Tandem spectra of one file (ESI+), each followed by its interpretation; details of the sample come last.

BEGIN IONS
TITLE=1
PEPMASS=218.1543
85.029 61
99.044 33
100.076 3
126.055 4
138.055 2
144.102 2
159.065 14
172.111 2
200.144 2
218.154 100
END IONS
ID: Unassigned. Elutes at 0.7 min.

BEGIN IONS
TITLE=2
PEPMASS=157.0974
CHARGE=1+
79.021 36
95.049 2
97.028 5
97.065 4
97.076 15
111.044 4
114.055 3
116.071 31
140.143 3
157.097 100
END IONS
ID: Ion formula C7H13N2O2+; adduct and structure open. Confidence 0.93. Elutes at 0.8 min.
Peak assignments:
- 157.097 C7H13N2O2+ precursor
- 116.071 C5H10NO2+
- 114.055 C5H8NO2+
- 111.044 C6H7O2+
- 97.076 C5H9N2+
- 97.065 C6H9O+
- 97.028 C5H5O2+
- 95.049 C6H7O+

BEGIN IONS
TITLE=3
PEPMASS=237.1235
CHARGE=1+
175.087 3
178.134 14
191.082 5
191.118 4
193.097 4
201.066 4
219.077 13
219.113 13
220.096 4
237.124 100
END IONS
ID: Best ion formula, uncertain: C12H17N2O3+. Confidence 0.81. Elutes at 1.1 min.
Peak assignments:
- 237.124 C12H17N2O3+ precursor
- 220.096 C12H14NO3+
- 219.113 C12H15N2O2+
- 193.097 C10H13N2O2+
- 191.118 C11H15N2O+
- 191.082 C10H11N2O2+
- 175.087 C10H11N2O+

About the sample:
Source given for the study: Ocean Environmental Samples
Acquired on: Q Exactive
Method: Q Exactive
Data set: 220420 EcoHABMBARI0421 EnvMetabOrbi
Keywords: Ocean
